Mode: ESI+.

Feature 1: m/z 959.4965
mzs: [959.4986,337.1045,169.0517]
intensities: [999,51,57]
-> Ion formula probably C49H76NaO17+. This ion alone may not settle the call. Elutes at 405 s.

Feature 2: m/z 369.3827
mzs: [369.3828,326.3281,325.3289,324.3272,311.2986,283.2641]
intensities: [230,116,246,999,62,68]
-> Likely Stearamidopropyl dimethylamine, CCCCCCCCCCCCCCCCCC(=O)NCCCN(C)C or a close isomer (C23H48N2O, [M+H]+). Likely class: Fatty Acyls. Estimated probability 0.80. Elutes at 441 s.
Fragment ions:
369.3828: precursor
324.3272: C21H42NO+ (loss of C2H7N)
Structure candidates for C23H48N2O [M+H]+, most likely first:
0.80 Stearamidopropyl dimethylamine, CCCCCCCCCCCCCCCCCC(=O)NCCCN(C)C
0.20 other

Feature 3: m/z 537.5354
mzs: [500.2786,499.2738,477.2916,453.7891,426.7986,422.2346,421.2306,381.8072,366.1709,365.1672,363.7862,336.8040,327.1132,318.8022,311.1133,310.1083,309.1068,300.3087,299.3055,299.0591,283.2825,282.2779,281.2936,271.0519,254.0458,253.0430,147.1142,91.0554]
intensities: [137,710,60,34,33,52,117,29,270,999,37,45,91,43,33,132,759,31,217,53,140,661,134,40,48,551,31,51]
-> Composition C34H69N2O2+; not identified further. Much of the strong signal is not assigned to this ion. Elutes at 588 s.

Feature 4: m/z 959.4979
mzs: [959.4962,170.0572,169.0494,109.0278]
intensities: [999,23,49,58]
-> C49H76NaO17+; most likely C49H76O17 as [M+Na]+. No structure assigned. Likely class: Prenol lipids. This ion alone may not settle the call. Estimated probability 0.82. Elutes at 403 s.
Fragment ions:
959.4962: precursor
170.0572: C8H10O4+•
169.0494: C8H9O4+
109.0278: C6H5O2+

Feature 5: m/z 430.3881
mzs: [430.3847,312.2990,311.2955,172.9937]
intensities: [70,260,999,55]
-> Ion formula probably C25H52NO4+. Estimated probability 0.88. Elutes at 448 s.
Fragment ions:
430.3847: precursor
311.2955: C20H39O2+

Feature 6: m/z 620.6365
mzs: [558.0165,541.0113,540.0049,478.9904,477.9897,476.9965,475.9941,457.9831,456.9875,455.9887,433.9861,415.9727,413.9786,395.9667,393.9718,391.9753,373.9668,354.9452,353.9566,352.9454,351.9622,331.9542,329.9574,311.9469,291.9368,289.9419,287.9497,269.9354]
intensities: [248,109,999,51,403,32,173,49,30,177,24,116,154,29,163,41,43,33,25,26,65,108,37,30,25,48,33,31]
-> Reads as inorganic or metal-containing ion. A better scan would help confirm this. Estimated probability 0.77. Elutes at 594 s.

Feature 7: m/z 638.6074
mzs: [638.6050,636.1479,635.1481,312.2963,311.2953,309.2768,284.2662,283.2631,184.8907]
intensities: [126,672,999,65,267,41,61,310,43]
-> Ion formula probably C40H80NO4+. A better scan would help confirm this. Much of the strong signal is not assigned to this ion. Elutes at 543 s.

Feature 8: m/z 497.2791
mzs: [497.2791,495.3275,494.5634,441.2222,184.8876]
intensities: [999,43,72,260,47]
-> Ion formula probably C32H37N2O3+. A better scan would help confirm this. Elutes at 508 s.

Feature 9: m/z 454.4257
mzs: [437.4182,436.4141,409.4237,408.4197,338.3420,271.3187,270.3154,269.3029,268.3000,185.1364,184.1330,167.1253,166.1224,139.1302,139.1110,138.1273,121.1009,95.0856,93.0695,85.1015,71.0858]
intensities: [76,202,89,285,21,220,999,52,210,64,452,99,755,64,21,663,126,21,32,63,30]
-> [M+H]+ of C28H55NO3; a weak lead is 10-(octadecylamino)-10-oxodecanoic acid, CCCCCCCCCCCCCCCCCCNC(=O)CCCCCCCCC(=O)O or something close to it. Likely class: Fatty Acyls. Estimated probability 0.69. Elutes at 556 s.
Fragment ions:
436.4141: C28H54NO2+ (loss of H2O)
408.4197: C27H54NO+ (loss of CH2O2)
270.3154: C18H40N+
268.3000: C18H38N+
184.1330: C10H18NO2+
166.1224: C10H16NO+
138.1273: C9H16N+
121.1009: C9H13+
85.1015: C6H13+
Structure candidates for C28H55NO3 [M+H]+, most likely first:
0.69 10-(octadecylamino)-10-oxodecanoic acid, CCCCCCCCCCCCCCCCCCNC(=O)CCCCCCCCC(=O)O
0.31 other

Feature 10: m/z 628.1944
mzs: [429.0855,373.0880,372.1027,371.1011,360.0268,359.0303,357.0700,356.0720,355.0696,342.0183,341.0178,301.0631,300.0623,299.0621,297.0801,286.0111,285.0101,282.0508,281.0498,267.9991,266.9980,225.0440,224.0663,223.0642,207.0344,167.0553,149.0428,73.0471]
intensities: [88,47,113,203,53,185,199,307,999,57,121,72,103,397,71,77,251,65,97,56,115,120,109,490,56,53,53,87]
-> Reads as siloxane background ion. Estimated probability 0.95. Elutes at 543 s.

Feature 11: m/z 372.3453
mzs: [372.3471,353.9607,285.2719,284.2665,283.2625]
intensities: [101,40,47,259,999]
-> Ion formula probably C22H46NO3+. Estimated probability 0.75. Elutes at 417 s.
Fragment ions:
372.3471: precursor
283.2625: C18H35O2+ (loss of C4H11NO)

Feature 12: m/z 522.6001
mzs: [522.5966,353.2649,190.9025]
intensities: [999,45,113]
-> Ion formula probably C36H76N+. A better scan would help confirm this. Elutes at 598 s.

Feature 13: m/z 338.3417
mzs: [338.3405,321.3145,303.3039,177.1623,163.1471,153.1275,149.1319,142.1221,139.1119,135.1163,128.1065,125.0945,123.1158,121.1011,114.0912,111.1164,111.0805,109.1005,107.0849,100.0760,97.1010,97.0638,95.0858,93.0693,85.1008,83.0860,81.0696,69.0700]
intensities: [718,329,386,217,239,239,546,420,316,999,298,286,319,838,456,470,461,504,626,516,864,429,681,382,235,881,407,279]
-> C22H44NO+; most likely C22H43NO as [M+H]+. No structure assigned. Estimated probability 0.97. Elutes at 557 s.
Fragment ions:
338.3405: precursor
321.3145: C22H41O+ (loss of NH3)
303.3039: C22H39+ (loss of H2O + NH3)
163.1471: C12H19+
153.1275: C10H17O+
149.1319: C11H17+
142.1221: C8H16NO+
139.1119: C9H15O+
135.1163: C10H15+
128.1065: C7H14NO+
123.1158: C9H15+
121.1011: C9H13+
114.0912: C6H12NO+
111.1164: C8H15+
111.0805: C7H11O+
109.1005: C8H13+
107.0849: C8H11+
100.0760: C5H10NO+
97.1010: C7H13+
97.0638: C6H9O+
95.0858: C7H11+
93.0693: C7H9+
85.1008: C6H13+
83.0860: C6H11+
81.0696: C6H9+
69.0700: C5H9+

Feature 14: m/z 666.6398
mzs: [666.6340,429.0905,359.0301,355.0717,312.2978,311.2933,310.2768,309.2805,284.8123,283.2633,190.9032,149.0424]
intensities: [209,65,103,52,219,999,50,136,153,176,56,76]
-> Reads as siloxane background ion. A better scan would help confirm this. Estimated probability 0.93. Elutes at 576 s.

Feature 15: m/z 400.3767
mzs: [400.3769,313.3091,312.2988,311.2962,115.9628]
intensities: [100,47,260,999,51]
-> Composition C24H50NO3+; not identified further. A better scan would help confirm this. Elutes at 456 s.

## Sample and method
Organism: Acinonyx jubatus
MS platform: maXis
Preparation in this study: Dried stool extracted with 50% methanol, homogenized, centrifuged; UHPLC Kinetex C18 with water/acetonitrile 0.1% formic acid gradient; maXis Q-TOF, positive ESI, data-dependent MS/MS.
Sample metadata: time: day 3 of diet change; health: healthy; material: feces
Data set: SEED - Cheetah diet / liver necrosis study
